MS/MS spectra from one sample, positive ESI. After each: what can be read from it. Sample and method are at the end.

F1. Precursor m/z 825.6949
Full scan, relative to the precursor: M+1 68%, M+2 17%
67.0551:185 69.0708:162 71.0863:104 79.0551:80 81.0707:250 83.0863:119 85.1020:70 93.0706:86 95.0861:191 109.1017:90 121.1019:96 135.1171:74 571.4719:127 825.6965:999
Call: Ion C51H94NaO6+, likely [M+Na]+ of C51H94O6; structure open. Likely class: Glycerolipids. Elutes at 10.2 min. CE 40.
Annotated peaks: 67.0551 C5H7+ | 69.0708 C5H9+ | 71.0863 C5H11+ | 79.0551 C6H7+ | 81.0707 C6H9+ | 83.0863 C6H11+ | 85.1020 C6H13+ | 93.0706 C7H9+ | 95.0861 C7H11+ | 109.1017 C8H13+ | 121.1019 C9H13+ | 135.1171 C10H15+ | 571.4719 C35H64NaO4+ | 825.6965 C51H94NaO6+ (precursor)

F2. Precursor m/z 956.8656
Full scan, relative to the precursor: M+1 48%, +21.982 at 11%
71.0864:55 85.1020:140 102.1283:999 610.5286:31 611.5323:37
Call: Ion formula probably C61H114NO6+. Elutes at 10.2 min. CE 40.
Annotated peaks: 71.0864 C5H11+ | 85.1020 C6H13+

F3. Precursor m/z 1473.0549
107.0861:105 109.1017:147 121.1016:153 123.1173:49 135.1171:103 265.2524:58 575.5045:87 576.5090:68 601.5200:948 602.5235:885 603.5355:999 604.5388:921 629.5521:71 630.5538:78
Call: The ion is C81H152NO17P2+. Much of the strong signal is not assigned to this ion. Elutes at 10.2 min. CE 40.

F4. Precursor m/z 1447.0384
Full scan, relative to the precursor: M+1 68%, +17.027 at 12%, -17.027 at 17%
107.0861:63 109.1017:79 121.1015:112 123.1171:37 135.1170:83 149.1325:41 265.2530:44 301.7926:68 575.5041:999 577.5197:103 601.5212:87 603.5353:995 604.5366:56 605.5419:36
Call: The ion is C79H150NO17P2+. Much of the strong signal is not assigned to this ion. Elutes at 10.3 min. CE 40.

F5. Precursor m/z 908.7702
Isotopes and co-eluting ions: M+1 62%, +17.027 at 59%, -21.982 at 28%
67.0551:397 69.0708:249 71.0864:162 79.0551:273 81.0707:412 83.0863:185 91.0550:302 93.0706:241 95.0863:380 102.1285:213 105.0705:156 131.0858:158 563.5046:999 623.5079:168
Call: The ion is C58H102NO6+. Elutes at 10.1 min. CE 40.
Annotated peaks: 67.0551 C5H7+ | 69.0708 C5H9+ | 71.0864 C5H11+ | 79.0551 C6H7+ | 81.0707 C6H9+ | 83.0863 C6H11+ | 91.0550 C7H7+ | 93.0706 C7H9+ | 95.0863 C7H11+ | 105.0705 C8H9+ | 131.0858 C10H11+ | 623.5079 C41H67O4+

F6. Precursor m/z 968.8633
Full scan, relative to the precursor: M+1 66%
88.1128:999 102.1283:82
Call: Ion formula probably C62H114NO6+. A better scan would help confirm this. Elutes at 10.3 min. CE 40.

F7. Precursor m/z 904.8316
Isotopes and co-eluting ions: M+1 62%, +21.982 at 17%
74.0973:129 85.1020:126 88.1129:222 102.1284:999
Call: Ion formula probably C57H110NO6+. Elutes at 10.3 min. CE 40.
Annotated peaks: 85.1020 C6H13+

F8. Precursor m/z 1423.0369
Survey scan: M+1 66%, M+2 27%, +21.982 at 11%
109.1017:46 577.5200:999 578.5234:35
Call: The ion is C77H150NO17P2+. Much of the strong signal is not assigned to this ion. Elutes at 10.3 min. CE 40.

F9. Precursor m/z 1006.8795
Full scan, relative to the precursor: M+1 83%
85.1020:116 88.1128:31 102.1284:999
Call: Ion formula probably C65H116NO6+. Elutes at 10.3 min. CE 40.
Annotated peaks: 85.1020 C6H13+

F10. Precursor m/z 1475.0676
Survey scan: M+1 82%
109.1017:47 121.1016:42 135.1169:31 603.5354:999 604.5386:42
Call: The ion is C81H154NO17P2+. Much of the strong signal is not assigned to this ion. Elutes at 10.3 min. CE 40.

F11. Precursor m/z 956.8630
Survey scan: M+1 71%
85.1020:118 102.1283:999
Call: Ion formula probably C61H114NO6+. Elutes at 10.2 min. CE 40.
Annotated peaks: 85.1020 C6H13+

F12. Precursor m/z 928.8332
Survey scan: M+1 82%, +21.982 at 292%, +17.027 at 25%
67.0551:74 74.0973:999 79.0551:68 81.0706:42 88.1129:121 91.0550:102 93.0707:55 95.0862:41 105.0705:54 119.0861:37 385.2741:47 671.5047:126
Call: Ion formula probably C59H110NO6+. Elutes at 10.2 min. CE 40.
Annotated peaks: 67.0551 C5H7+ | 79.0551 C6H7+ | 81.0706 C6H9+ | 91.0550 C7H7+ | 93.0707 C7H9+ | 95.0862 C7H11+ | 105.0705 C8H9+

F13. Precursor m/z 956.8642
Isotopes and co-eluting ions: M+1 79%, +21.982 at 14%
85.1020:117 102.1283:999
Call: Ion formula probably C61H114NO6+. Elutes at 10.3 min. CE 40.
Annotated peaks: 85.1020 C6H13+

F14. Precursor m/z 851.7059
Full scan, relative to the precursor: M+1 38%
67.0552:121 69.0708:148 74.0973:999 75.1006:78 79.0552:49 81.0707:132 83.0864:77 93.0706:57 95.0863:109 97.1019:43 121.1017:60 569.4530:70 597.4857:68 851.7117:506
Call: Ion formula probably C53H96NaO6+. Elutes at 10.1 min. CE 40.

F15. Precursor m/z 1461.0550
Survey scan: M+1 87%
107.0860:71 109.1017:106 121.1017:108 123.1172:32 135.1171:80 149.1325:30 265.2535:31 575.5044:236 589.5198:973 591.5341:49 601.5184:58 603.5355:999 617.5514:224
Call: Fragments with one fitting formula: 121.1017 C9H13+, 109.1017 C8H13+, 107.0860 C8H11+. Elutes at 10.1 min. CE 40.

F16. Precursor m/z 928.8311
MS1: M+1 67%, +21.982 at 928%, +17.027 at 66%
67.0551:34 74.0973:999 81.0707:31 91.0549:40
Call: Ion formula probably C59H110NO6+. Elutes at 10.3 min. CE 40.
Annotated peaks: 91.0549 C7H7+

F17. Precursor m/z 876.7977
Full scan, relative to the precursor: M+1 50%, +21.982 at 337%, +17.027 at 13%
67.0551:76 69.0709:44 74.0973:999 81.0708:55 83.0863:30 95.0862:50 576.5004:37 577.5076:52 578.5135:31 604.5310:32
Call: Ion formula probably C55H106NO6+. A better scan would help confirm this. Elutes at 10.2 min. CE 40.
Annotated peaks: 67.0551 C5H7+ | 69.0709 C5H9+ | 81.0708 C6H9+ | 95.0862 C7H11+

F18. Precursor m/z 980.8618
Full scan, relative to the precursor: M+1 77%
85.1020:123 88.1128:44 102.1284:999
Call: Ion formula probably C63H114NO6+. Elutes at 10.1 min. CE 40.
Annotated peaks: 85.1020 C6H13+

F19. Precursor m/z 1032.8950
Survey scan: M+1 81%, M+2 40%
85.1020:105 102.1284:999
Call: Ion formula probably C67H118NO6+. Elutes at 10.3 min. CE 40.
Annotated peaks: 85.1020 C6H13+

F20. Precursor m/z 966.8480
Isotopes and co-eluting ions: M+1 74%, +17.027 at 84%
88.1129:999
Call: Ion formula probably C62H112NO6+. Elutes at 10.3 min. CE 40.

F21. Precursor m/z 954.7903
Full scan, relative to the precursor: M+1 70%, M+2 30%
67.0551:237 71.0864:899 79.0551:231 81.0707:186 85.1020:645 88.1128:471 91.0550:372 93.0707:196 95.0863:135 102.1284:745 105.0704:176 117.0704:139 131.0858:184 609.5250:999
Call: Ion formula probably C58H109KNO6+. Another ion of the same compound would help confirm this. Elutes at 10.2 min. CE 40.
Annotated peaks: 67.0551 C5H7+ | 71.0864 C5H11+ | 79.0551 C6H7+ | 81.0707 C6H9+ | 85.1020 C6H13+ | 88.1128 C5H14N+ | 91.0550 C7H7+ | 93.0707 C7H9+ | 95.0863 C7H11+ | 102.1284 C6H16N+ | 105.0704 C8H9+ | 117.0704 C9H9+ | 131.0858 C10H11+ | 609.5250 C36H74KO4+

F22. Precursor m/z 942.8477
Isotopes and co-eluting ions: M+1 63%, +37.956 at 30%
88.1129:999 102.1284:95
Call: Ion formula probably C60H112NO6+. Elutes at 10.2 min. CE 40.

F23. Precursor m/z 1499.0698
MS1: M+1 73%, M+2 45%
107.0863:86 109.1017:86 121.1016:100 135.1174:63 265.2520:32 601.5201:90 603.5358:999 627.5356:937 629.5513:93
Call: The ion is C83H154NO17P2+. Much of the strong signal is not assigned to this ion. Elutes at 10.2 min. CE 40.

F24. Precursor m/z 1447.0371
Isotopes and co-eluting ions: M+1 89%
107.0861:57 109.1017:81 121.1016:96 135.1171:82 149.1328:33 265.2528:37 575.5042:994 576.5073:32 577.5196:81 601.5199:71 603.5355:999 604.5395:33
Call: The ion is C79H150NO17P2+. Much of the strong signal is not assigned to this ion. Elutes at 10.1 min. CE 40.

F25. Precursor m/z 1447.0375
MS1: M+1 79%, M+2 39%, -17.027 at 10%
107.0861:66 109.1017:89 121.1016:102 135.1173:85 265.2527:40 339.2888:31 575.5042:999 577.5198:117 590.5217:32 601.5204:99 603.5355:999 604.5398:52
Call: The ion is C79H150NO17P2+. Much of the strong signal is not assigned to this ion. Elutes at 10.2 min. CE 40.

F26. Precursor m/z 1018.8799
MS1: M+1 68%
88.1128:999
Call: Ion formula probably C66H116NO6+. Elutes at 10.3 min. CE 40.

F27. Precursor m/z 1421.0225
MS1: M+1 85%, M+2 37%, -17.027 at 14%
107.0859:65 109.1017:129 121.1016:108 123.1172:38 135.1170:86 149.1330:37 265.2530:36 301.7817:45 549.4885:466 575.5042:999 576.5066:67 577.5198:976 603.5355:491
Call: The ion is C77H148NO17P2+. Much of the strong signal is not assigned to this ion. Elutes at 10.1 min. CE 40.

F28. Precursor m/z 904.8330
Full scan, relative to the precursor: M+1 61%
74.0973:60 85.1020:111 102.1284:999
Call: Ion formula probably C57H110NO6+. Elutes at 10.2 min. CE 40.
Annotated peaks: 85.1020 C6H13+

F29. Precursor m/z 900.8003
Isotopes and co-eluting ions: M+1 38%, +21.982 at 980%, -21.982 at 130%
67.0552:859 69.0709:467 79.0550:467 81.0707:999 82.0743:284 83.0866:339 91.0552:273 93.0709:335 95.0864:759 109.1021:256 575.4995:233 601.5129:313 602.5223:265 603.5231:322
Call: Ion formula probably C57H106NO6+. Elutes at 10.2 min. CE 40.
Annotated peaks: 67.0552 C5H7+ | 69.0709 C5H9+ | 79.0550 C6H7+ | 81.0707 C6H9+ | 83.0866 C6H11+ | 91.0552 C7H7+ | 93.0709 C7H9+ | 95.0864 C7H11+ | 109.1021 C8H13+

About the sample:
Source: Homo sapiens; Rickettsia parkeri
Acquired on: Thermo Q Exactive HF hybrid Orbitrap
Treatment: Rickettsia parkeri infection
Time: 4 days
Material: A549 cells
Strain: A549
Dataset: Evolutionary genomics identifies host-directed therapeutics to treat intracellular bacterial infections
